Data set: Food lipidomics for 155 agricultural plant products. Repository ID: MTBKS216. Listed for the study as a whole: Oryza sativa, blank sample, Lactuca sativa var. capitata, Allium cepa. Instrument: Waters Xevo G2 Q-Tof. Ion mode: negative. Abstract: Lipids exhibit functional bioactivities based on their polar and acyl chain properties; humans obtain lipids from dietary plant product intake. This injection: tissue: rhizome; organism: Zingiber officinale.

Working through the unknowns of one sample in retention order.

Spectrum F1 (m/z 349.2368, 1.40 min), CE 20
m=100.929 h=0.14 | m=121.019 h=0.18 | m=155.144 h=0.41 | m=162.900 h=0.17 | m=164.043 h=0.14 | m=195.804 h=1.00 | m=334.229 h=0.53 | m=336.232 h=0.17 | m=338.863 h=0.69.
Ion formula C21H33O4-; adduct and structure open. This scan alone may not settle the call. Some main peaks are unassigned, so the spectrum may be mixed.

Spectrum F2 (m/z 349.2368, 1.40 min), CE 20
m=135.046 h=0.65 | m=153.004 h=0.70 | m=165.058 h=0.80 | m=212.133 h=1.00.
Best ion formula, uncertain: C21H33O4-. This scan alone may not settle the call. Some main peaks are unassigned, so the spectrum may be mixed.

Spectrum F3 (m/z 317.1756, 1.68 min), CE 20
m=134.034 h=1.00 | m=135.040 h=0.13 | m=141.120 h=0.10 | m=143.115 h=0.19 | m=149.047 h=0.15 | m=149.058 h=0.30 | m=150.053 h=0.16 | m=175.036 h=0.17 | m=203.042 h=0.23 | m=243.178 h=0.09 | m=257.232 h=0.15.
Best ion formula, uncertain: C19H25O4-. This scan alone may not settle the call. Some main peaks are unassigned, so the spectrum may be mixed.

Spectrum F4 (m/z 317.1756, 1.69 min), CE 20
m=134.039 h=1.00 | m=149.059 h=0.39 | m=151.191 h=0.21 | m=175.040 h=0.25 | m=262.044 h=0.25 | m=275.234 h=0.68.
Best ion formula, uncertain: C19H25O4-.
Possible structures for C19H26O4 [M-H]- (probability): [8]-Dehydrogingerdione, CCCCCCCC(=O)CC(=O)C=Cc1ccc(O)c(OC)c1: 43%; CCCCCCCC(=O)C=C(O)C=Cc1ccc(O)c(OC)c1: 3%; something else: 54%

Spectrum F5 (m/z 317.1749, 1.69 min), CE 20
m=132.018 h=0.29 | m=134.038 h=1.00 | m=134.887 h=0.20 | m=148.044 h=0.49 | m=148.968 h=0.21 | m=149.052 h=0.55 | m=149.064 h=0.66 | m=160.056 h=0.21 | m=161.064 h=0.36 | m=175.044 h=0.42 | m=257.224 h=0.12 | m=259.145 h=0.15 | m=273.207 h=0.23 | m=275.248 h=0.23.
Best ion formula, uncertain: C19H25O4-. This scan alone may not settle the call. Some main peaks are unassigned, so the spectrum may be mixed.

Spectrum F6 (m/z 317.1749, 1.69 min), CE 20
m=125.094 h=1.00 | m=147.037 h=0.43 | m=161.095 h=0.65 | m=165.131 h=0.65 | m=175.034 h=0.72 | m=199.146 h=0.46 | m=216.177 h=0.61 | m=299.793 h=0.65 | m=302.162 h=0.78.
Best ion formula, uncertain: C19H25O4-. This scan alone may not settle the call. Some main peaks are unassigned, so the spectrum may be mixed.

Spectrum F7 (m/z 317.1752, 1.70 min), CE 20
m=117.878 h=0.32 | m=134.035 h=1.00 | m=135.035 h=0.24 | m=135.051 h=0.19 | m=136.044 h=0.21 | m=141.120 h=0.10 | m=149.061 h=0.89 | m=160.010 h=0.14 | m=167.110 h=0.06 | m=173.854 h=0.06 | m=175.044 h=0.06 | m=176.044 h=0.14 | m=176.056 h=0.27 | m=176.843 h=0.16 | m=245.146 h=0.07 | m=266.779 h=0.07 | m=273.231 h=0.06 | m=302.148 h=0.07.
Best ion formula, uncertain: C19H25O4-. This scan alone may not settle the call. Some main peaks are unassigned, so the spectrum may be mixed.

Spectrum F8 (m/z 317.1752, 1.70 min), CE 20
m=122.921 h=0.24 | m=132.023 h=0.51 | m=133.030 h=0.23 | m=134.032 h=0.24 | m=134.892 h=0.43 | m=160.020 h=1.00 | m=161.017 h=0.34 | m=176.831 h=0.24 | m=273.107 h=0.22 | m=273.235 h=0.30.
Best ion formula, uncertain: C19H25O4-. This scan alone may not settle the call. Some main peaks are unassigned, so the spectrum may be mixed.

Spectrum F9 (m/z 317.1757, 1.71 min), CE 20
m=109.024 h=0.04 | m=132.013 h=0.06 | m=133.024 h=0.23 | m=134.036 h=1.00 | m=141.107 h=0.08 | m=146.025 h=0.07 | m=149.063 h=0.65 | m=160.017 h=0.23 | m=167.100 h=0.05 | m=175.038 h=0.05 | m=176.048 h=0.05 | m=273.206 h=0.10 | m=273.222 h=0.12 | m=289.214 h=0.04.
Best ion formula, uncertain: C19H25O4-. This scan alone may not settle the call.
Possible structures for C19H26O4 [M-H]- (probability): [8]-Dehydrogingerdione, CCCCCCCC(=O)CC(=O)C=Cc1ccc(O)c(OC)c1: 9%; CCCCCCCC(=O)C=C(O)C=Cc1ccc(O)c(OC)c1: 4%; something else: 87%

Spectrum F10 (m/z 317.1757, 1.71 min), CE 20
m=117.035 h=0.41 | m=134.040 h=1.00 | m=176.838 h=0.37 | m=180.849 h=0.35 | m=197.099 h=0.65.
Best ion formula, uncertain: C19H25O4-. This scan alone may not settle the call. Some main peaks are unassigned, so the spectrum may be mixed.

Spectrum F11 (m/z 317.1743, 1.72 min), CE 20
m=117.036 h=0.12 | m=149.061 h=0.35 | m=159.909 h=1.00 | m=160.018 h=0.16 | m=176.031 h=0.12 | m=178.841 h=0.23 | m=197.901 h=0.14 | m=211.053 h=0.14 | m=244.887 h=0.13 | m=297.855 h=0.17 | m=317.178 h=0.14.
Best ion formula, uncertain: C19H25O4-. This scan alone may not settle the call. Some main peaks are unassigned, so the spectrum may be mixed.

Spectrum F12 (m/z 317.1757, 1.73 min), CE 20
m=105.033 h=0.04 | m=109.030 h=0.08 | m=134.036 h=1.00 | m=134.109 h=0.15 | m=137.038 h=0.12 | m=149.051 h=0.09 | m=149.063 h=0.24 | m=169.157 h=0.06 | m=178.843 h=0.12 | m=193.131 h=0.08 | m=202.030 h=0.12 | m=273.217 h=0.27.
Best ion formula, uncertain: C19H25O4-. This scan alone may not settle the call.
Possible structures for C19H26O4 [M-H]- (probability): [8]-Dehydrogingerdione, CCCCCCCC(=O)CC(=O)C=Cc1ccc(O)c(OC)c1: 9%; CCCCCCCC(=O)C=C(O)C=Cc1ccc(O)c(OC)c1: 4%; something else: 87%

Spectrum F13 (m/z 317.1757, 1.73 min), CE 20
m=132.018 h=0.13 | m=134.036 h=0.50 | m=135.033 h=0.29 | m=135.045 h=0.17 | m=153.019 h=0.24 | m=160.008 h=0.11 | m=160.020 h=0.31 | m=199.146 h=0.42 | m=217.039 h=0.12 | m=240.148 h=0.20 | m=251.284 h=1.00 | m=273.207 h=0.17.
Best ion formula, uncertain: C19H25O4-. This scan alone may not settle the call. Some main peaks are unassigned, so the spectrum may be mixed.

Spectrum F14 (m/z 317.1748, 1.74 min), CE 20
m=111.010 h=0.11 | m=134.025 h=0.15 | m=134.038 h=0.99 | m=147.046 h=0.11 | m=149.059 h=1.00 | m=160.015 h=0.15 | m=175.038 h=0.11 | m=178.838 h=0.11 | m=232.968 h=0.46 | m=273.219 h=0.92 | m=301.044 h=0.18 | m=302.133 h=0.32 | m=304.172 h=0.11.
Best ion formula, uncertain: C19H25O4-. This scan alone may not settle the call. Some main peaks are unassigned, so the spectrum may be mixed.

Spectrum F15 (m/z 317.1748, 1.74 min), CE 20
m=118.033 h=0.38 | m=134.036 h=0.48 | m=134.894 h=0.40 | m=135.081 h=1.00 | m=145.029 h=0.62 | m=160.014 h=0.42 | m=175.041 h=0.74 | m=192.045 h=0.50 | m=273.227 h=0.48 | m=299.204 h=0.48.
Best ion formula, uncertain: C19H25O4-. This scan alone may not settle the call.
Possible structures for C19H26O4 [M-H]- (probability): [8]-Dehydrogingerdione, CCCCCCCC(=O)CC(=O)C=Cc1ccc(O)c(OC)c1: 9%; CCCCCCCC(=O)C=C(O)C=Cc1ccc(O)c(OC)c1: 4%; something else: 87%

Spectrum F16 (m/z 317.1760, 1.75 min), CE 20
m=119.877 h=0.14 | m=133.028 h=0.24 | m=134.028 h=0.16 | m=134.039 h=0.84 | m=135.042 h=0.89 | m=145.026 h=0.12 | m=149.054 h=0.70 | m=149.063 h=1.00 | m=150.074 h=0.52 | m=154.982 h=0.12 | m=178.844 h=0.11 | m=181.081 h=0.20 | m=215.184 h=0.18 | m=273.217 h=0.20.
Best ion formula, uncertain: C19H25O4-. Some main peaks are unassigned, so the spectrum may be mixed.
